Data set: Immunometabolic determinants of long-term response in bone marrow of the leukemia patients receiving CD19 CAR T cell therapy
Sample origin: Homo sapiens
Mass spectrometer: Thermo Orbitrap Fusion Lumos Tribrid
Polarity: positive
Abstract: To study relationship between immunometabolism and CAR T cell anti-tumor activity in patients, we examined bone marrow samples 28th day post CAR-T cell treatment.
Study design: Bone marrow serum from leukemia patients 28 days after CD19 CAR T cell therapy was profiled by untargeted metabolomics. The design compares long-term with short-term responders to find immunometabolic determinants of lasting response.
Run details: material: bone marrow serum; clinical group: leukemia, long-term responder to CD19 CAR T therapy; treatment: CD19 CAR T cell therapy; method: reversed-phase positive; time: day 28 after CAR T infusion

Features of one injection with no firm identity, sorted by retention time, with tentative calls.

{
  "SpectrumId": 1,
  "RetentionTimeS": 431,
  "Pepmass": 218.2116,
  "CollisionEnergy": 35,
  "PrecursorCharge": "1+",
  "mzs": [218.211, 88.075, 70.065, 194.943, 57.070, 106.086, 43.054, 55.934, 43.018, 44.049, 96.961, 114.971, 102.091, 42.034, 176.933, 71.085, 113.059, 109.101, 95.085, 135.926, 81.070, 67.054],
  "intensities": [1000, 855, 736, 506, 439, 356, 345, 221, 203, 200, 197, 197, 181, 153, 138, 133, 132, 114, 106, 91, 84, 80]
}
Ion formula probably C12H28NO2+.
Peaks:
m/z 42.034 C2H4N+ (C10H24O2 lost)
m/z 43.018 C2H3O+ (C10H25NO lost)
m/z 43.054 C3H7+ (C9H21NO2 lost)
m/z 44.049 C2H6N+ (C10H22O2 lost)
m/z 57.070 C4H9+ (C8H19NO2 lost)
m/z 67.054 C5H7+ (C7H21NO2 lost)
m/z 70.065 C4H8N+ (C8H20O2 lost)
m/z 71.085 C5H11+ (C7H17NO2 lost)
m/z 81.070 C6H9+ (C6H19NO2 lost)
m/z 88.075 C4H10NO+ (C8H18O lost)
m/z 95.085 C7H11+ (C5H17NO2 lost)
m/z 102.091 C5H12NO+ (C7H16O lost)
m/z 106.086 C4H12NO2+ (C8H16 lost)
m/z 109.101 C8H13+ (C4H15NO2 lost)
m/z 218.211 C12H28NO2+ (precursor)
Ranked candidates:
Dodecanoic acid, CCCCCCCCCCCC(=O)O as [M+NH4]+: 0.30
2-[2-hydroxyethyl(octyl)amino]ethanol, CCCCCCCCN(CCO)CCO as [M+H]+: 0.05
not listed: 0.65

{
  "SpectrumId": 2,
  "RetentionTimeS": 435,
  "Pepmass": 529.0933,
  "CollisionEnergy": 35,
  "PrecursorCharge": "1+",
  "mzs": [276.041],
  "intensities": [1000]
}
C20H22N6NaO6S2+; most likely C10H11N3O3S as [2M+Na]+. No structure assigned. Likely class: Benzene and substituted derivatives. Another ion of the same compound would help confirm this.

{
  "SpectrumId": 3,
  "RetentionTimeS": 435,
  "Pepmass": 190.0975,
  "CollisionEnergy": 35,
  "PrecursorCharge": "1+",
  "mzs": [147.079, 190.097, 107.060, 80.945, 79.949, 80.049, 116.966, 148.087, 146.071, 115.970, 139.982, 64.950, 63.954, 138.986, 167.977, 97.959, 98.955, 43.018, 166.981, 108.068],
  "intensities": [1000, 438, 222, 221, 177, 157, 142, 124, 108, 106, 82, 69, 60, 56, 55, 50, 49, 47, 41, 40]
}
Ion formula probably C10H12N3O+.
Peaks:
m/z 43.018 C2H3O+ (C8H9N3 lost)
m/z 80.049 C5H6N+ (C5H6N2O lost)
m/z 107.060 C6H7N2+ (C4H5NO lost)
m/z 146.071 C8H8N3+ (C2H4O lost)
m/z 147.079 C8H9N3+•
m/z 148.087 C8H10N3+ (C2H2O lost)
m/z 190.097 C10H12N3O+ (precursor)
Ranked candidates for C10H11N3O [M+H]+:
1-(6-amino-1H-benzimidazol-2-yl)propan-2-one, CC(=O)Cc1nc2ccc(N)cc2[nH]1: 0.21
not listed: 0.79

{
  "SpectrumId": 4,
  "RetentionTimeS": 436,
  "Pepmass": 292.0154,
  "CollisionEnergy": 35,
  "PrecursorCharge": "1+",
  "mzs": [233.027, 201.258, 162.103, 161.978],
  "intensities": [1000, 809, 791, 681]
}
Ion formula C10H11KN3O3S+; adduct and structure open. Another ion of the same compound would help confirm this.

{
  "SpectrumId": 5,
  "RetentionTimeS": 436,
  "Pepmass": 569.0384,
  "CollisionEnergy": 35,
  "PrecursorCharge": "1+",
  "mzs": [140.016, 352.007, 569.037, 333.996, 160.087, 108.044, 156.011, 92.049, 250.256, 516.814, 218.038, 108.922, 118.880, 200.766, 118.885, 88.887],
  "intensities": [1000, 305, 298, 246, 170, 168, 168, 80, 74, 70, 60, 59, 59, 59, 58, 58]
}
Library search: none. No formula scored well. Small ions: 160.087 C9H10N3+, 108.044 C6H6NO+, 92.049 C6H6N+.

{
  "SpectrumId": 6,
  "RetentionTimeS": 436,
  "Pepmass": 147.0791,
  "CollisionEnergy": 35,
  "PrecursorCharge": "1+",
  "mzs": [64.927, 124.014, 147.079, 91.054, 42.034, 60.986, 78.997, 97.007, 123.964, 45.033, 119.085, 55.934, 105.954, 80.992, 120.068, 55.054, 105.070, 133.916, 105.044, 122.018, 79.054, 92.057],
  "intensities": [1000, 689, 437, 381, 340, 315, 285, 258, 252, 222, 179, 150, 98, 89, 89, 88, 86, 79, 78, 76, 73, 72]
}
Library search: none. No formula scored well. Neutral losses: CO to 119.085. Small ions: 119.085 C9H11+, 105.070 C8H9+, 105.044 C6H5N2+, 91.054 C7H7+, 79.054 C6H7+, 55.054 C4H7+, 45.033 C2H5O+.

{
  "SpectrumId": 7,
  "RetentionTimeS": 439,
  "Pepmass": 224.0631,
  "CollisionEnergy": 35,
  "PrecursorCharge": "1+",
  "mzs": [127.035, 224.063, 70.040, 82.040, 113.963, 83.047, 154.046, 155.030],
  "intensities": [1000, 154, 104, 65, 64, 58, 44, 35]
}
[M+H]+ of C10H7F2N3O; a weak lead is 1-(2,4-difluorophenyl)-2-(1,2,4-triazol-1-yl)ethanone, O=C(Cn1cncn1)c1ccc(F)cc1F or something close to it. Likely class: Organooxygen compounds.
Peaks:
m/z 82.040 C3H4N3+ (C7H4F2O lost)
m/z 127.035 C7H5F2+ (C3H3N3O lost)
m/z 154.046 C8H6F2N+ (C2H2N2O lost)
m/z 224.063 C10H8F2N3O+ (precursor)
Ranked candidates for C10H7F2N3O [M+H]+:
1-(2,4-difluorophenyl)-2-(1,2,4-triazol-1-yl)ethanone, O=C(Cn1cncn1)c1ccc(F)cc1F: 0.33
1-(2,5-difluorophenyl)-2-(1,2,4-triazol-1-yl)ethanone, O=C(Cn1cncn1)c1cc(F)ccc1F: 0.11
1-(2,6-difluorophenyl)-2-(1,2,4-triazol-1-yl)ethanone, O=C(Cn1cncn1)c1c(F)cccc1F: 0.03
not listed: 0.53

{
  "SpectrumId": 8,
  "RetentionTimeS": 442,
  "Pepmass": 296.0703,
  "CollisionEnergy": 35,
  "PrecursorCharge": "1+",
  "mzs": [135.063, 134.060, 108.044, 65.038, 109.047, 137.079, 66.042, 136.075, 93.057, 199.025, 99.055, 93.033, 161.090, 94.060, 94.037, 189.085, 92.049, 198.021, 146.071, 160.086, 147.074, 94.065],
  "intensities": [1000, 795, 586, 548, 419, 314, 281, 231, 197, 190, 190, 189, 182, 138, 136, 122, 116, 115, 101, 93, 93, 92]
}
Tentatively Acetyl-sulfamethoxazole, CC(=O)Nc1ccc(S(=O)(=O)Nc2cc(C)on2)cc1 (C12H13N3O4S, [M+H]+). Likely class: Benzene and substituted derivatives.
Peaks:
m/z 65.038 C5H5+
m/z 92.049 C6H6N+
m/z 93.033 C6H5O+
m/z 93.057 C6H7N+•
m/z 94.065 C6H8N+
m/z 99.055 C4H7N2O+ (C8H7NO3S lost)
m/z 108.044 C6H6NO+ (C6H8N2O3S lost)
m/z 134.060 C8H8NO+ (C4H6N2O3S lost)
m/z 136.075 C8H10NO+ (C4H4N2O3S lost)
m/z 146.071 C8H8N3+ (C4H6O4S lost)
m/z 160.086 C9H10N3+ (C3H4O4S lost)
m/z 198.021 C8H8NO3S+ (C4H6N2O lost)
Ranked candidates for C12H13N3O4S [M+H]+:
Acetyl-sulfamethoxazole, CC(=O)Nc1ccc(S(=O)(=O)Nc2cc(C)on2)cc1: 0.57
not listed: 0.43

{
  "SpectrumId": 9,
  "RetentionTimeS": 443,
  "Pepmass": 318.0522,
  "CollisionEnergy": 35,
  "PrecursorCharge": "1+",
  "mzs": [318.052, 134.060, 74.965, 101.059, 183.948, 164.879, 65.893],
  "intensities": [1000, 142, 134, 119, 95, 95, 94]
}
Ion formula C12H13N3NaO4S+; adduct and structure open. Another ion of the same compound would help confirm this.

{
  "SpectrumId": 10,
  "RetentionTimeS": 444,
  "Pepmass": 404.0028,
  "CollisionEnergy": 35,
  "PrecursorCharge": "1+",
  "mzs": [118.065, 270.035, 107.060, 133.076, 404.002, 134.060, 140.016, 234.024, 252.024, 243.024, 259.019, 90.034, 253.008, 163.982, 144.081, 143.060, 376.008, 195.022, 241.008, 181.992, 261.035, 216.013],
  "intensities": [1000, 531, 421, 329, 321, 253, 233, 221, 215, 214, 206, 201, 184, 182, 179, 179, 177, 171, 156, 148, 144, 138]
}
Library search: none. Formula candidates: C12H10N3O11S+, score 0.53. The first would be C12H9N3O11S as [M+H]+. If C12H10N3O11S+: assigned ions: 376.008 C11H10N3O10S+, 270.035 C9H8N3O7+, 259.019 C8H7N2O8+, 253.008 C9H5N2O7+, 252.024 C9H6N3O6+, 243.024 C8H7N2O7+, 241.008 C8H5N2O7+, 216.013 C7H6NO7+, 195.022 C8H7N2O2S+, 181.992 C3H4NO8+, 163.982 C3H2NO7+, 144.081 C10H10N+, 143.060 C9H7N2+, 140.016 C6H6NOS+, 134.060 C8H8NO+, 118.065 C8H8N+, 107.060 C6H7N2+, 90.034 C6H4N+. Neutral losses: CO to 376.008.

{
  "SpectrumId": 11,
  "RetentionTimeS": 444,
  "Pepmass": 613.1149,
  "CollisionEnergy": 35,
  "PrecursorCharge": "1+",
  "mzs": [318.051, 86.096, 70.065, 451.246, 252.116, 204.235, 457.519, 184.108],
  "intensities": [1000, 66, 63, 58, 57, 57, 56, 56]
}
Likely Acetyl-sulfamethoxazole, CC(=O)Nc1ccc(S(=O)(=O)Nc2cc(C)on2)cc1 (C12H13N3O4S, [2M+Na]+). Likely class: Benzene and substituted derivatives. Another ion of the same compound would help confirm this.
Peaks:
m/z 70.065 C4H8N+
m/z 86.096 C5H12N+
m/z 184.108 C8H14N3O2+
m/z 252.116 C12H18N3OS+

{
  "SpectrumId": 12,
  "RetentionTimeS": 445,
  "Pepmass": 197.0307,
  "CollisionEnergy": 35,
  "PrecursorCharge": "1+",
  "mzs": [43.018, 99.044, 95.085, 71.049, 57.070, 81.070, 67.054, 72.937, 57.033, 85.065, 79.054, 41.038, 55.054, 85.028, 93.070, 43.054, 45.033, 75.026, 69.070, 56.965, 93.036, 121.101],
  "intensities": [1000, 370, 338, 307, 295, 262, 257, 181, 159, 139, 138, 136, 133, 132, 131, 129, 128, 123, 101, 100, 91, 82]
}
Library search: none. No formula scored well. Small ions: 85.028 C4H5O2+, 57.033 C3H5O+, 45.033 C2H5O+, 43.054 C3H7+, 43.018 C2H3O+, 41.038 C3H5+.

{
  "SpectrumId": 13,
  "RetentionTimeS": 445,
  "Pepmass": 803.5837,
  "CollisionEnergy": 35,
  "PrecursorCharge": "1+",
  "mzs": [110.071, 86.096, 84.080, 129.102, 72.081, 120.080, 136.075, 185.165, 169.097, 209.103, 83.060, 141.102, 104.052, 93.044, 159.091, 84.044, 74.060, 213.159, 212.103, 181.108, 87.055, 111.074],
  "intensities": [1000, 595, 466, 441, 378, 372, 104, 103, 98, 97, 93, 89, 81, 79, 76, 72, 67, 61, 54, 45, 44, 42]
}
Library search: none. No formula scored well. Small ions: 169.097 C8H13N2O2+, 159.091 C10H11N2+, 141.102 C7H13N2O+, 136.075 C8H10NO+, 129.102 C6H13N2O+, 120.080 C8H10N+, 110.071 C5H8N3+, 93.044 C5H5N2+, 86.096 C5H12N+, 84.080 C5H10N+, 84.044 C4H6NO+, 83.060 C4H7N2+, 74.060 C3H8NO+, 72.081 C4H10N+. The spectrum may be mixed.

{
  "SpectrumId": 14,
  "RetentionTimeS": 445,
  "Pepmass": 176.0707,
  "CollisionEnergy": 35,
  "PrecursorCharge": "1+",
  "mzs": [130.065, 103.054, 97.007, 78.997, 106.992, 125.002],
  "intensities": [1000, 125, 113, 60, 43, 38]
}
C10H10NO2+; most likely C10H9NO2 as [M+H]+. No structure assigned.
Peaks:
m/z 103.054 C8H7+ (C2H3NO2 lost)
m/z 130.065 C9H8N+ (CH2O2 lost)
Ranked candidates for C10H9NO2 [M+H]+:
Indole-3-acetic acid, O=C(O)Cc1c[nH]c2ccccc12: 0.27
not listed: 0.73

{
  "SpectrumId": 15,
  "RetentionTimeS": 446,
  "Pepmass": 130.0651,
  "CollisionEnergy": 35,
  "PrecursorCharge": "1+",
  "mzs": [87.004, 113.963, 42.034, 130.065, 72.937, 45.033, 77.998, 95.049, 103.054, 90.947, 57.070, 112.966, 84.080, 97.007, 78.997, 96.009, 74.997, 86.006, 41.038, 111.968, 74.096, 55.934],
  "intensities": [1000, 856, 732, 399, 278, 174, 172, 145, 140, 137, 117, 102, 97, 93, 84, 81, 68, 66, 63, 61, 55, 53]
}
Ion formula probably C9H8N+. A better scan would help confirm this. Much of the strong signal is not assigned to this ion.
